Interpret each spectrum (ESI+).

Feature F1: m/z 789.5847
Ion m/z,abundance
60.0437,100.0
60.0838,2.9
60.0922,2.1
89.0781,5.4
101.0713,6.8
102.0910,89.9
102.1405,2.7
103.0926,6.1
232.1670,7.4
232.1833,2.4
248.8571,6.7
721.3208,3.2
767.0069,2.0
Fragments with one fitting formula: 101.0713 C4H9N2O+, 60.0437 C2H6NO+. RT = 9.8 min

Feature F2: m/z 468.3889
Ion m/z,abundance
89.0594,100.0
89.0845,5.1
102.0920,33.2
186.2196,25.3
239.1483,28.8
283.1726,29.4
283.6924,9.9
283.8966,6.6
Best ion formula, uncertain: C24H54NO7+. (p = 0.65). RT = 8.3 min.
Peaks:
  283.1726 = C12H27O7+
  239.1483 = C10H23O6+

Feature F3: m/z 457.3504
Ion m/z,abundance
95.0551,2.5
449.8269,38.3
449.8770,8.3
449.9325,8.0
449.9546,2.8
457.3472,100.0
Best ion formula, uncertain: C24H50NaO6+. A better scan would help confirm this. RT = 6.8 min

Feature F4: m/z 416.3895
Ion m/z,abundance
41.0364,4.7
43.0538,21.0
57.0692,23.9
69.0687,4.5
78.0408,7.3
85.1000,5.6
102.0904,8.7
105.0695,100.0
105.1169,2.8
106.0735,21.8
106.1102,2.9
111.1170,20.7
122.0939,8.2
Best ion formula, uncertain: C28H50NO+. (p = 0.71). RT = 6.9 min.
Peaks:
  111.1170 = C8H15+
  105.0695 = C8H9+
  102.0904 = C5H12NO+
  85.1000 = C6H13+
  69.0687 = C5H9+
  57.0692 = C4H9+
  43.0538 = C3H7+

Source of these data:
Source: Thapsia garganica
Preparation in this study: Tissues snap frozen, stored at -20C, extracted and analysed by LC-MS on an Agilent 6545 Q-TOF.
Data set: Thapsia Chemical Defense
